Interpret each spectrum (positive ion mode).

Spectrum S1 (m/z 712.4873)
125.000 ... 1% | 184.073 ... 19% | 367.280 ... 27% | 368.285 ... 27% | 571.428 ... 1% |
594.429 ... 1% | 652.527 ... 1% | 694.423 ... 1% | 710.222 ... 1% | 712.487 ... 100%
Ion formula probably C39H71NO8P+. tR 3.2 min.

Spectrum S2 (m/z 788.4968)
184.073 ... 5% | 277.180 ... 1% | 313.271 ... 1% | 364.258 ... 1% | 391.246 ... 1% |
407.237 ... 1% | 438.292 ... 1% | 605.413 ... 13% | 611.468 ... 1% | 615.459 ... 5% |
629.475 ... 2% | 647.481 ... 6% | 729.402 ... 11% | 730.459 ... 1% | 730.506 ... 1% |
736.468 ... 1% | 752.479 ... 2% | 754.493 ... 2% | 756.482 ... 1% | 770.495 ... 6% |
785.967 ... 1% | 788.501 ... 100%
Precursor loses 2 H2O to 752.479, C2H8NO4P to 647.481. tR 3.5 min.

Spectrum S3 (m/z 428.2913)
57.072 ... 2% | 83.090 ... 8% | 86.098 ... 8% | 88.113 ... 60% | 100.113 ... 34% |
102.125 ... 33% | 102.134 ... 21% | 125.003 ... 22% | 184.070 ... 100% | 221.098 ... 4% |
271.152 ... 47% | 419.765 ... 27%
By mass alone: 100.113 C6H14N+, 86.098 C5H12N+. tR 3.5 min.

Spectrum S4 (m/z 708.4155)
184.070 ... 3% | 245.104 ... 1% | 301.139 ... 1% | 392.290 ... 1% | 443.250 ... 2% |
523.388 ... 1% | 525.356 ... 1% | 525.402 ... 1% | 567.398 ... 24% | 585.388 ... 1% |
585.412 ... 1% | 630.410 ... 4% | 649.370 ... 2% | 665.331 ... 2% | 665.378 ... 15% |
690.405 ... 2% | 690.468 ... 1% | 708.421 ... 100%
Precursor loses C2H8NO4P to 567.398. tR 3.5 min.

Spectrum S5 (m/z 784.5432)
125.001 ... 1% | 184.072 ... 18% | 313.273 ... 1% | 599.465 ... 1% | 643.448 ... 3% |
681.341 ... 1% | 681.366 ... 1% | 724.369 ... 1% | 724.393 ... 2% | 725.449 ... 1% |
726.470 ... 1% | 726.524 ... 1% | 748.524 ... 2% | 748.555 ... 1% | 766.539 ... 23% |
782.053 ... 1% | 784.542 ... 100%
Precursor loses H2O to 766.539, 2 H2O to 748.524. tR 3.5 min.

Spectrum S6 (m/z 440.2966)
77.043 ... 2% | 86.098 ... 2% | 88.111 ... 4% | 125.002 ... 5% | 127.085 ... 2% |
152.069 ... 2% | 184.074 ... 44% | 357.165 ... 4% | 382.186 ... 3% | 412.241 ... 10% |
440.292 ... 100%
By mass alone: 88.111 C5H14N+, 86.098 C5H12N+. tR 3.6 min.

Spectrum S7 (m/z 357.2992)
57.069 ... 2% | 69.071 ... 4% | 88.116 ... 5% | 100.038 ... 3% | 136.116 ... 4% |
145.124 ... 6% | 158.106 ... 3% | 161.097 ... 3% | 171.077 ... 2% | 197.108 ... 4% |
209.075 ... 5% | 213.185 ... 100% C13H25O2+ | 227.124 ... 5% | 228.136 ... 14% | 237.013 ... 8% |
256.162 ... 3% | 270.138 ... 4% | 316.193 ... 3% | 340.327 ... 8% | 340.361 ... 32% |
357.294 ... 12%
Likely formula C21H40O4 ([M+H]+, ion C21H41O4+). tR 3.7 min.

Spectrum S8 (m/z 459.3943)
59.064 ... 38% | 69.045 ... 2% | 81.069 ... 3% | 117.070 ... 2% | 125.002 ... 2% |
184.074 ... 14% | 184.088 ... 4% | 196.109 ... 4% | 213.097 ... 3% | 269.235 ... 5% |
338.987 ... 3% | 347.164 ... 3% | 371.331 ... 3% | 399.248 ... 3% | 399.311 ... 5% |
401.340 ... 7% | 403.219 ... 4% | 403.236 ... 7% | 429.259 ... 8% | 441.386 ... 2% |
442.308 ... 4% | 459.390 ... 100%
By mass alone: 117.070 C9H9+, 69.045 C3H5N2+. tR 3.7 min.

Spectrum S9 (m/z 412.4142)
55.061 ... 2% | 88.113 ... 26% | 100.115 ... 11% | 109.103 ... 5% | 111.117 ... 2% |
123.118 ... 3% | 149.136 ... 3% | 184.078 ... 5% | 356.234 ... 2% | 395.247 ... 4% |
395.386 ... 100% C26H51O2+ loss of NH3 | 412.411 ... 24% precursor
Ion formula C26H54NO2+; adduct and structure open. A better scan would help confirm this. tR 3.8 min.

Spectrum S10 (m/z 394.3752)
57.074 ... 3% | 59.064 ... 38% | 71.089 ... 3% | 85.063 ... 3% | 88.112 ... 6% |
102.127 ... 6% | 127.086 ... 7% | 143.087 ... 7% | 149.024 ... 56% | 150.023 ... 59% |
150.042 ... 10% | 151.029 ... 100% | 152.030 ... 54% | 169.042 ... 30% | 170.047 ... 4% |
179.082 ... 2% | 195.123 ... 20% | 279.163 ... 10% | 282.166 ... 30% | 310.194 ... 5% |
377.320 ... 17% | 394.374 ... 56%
By mass alone: 143.087 C11H11+, 102.127 C6H16N+, 88.112 C5H14N+. tR 3.8 min.

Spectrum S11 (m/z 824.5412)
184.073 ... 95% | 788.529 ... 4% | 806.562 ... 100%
Ion formula probably C45H79NO10P+. tR 4.0 min.

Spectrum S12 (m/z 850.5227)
184.073 ... 96% | 185.075 ... 5% | 341.301 ... 11% | 508.374 ... 6% | 665.509 ... 95% |
667.459 ... 7% | 667.490 ... 9% | 690.471 ... 9% | 709.492 ... 5% | 709.517 ... 5% C41H74O7P+ |
746.427 ... 5% | 790.441 ... 7% | 791.458 ... 30% | 791.500 ... 12% | 792.531 ... 6% |
804.418 ... 5% | 816.573 ... 23% | 832.571 ... 100%
Ion formula probably C46H77NO11P+. tR 4.1 min.

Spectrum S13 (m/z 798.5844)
113.134 ... 2% | 149.023 ... 20% C8H5O3+ | 167.033 ... 6% | 184.073 ... 21% | 261.147 ... 4% C16H21O3+ |
279.160 ... 10% C16H23O4+ | 339.288 ... 3% | 341.304 ... 3% | 391.284 ... 100% C24H39O4+ | 407.242 ... 2% |
408.308 ... 3% | 557.420 ... 2% | 613.487 ... 2% | 621.482 ... 2% | 639.496 ... 24% C41H67O5+ |
657.507 ... 16% C41H69O6+ | 680.422 ... 5% | 762.502 ... 10% | 764.524 ... 13% | 780.518 ... 36%
Ion formula probably C48H80NO8+. Another ion of the same compound would help confirm this. tR 4.2 min.

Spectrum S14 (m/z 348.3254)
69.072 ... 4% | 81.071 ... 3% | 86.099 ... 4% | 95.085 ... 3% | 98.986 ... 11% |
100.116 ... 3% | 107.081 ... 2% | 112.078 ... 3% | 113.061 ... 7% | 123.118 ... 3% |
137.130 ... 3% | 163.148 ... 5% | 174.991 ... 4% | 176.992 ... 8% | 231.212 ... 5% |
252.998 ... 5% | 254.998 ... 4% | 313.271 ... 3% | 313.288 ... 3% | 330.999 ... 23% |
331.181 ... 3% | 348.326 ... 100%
By mass alone: 163.148 C12H19+, 123.118 C9H15+, 113.061 C6H9O2+, 81.071 C6H9+. tR 4.2 min.

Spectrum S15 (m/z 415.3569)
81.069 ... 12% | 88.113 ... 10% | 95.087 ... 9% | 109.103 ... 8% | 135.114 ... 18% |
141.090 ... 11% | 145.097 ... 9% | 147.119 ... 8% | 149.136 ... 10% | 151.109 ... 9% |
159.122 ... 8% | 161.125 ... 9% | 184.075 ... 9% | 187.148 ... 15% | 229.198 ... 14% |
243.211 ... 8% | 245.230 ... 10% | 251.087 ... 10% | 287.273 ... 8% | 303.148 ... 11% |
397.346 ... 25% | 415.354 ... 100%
Precursor loses H2O to 397.346. By mass alone: 88.113 C5H14N+. tR 4.3 min.

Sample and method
Species: Mus musculus
Health: control
Enos background: +/+
Material: kidney
Genotype: db/m
Dataset: Metabolomics Workbench ST000672 - GNPS - Diabetic Microvascular Plasma/Tissue Comparison (part II)
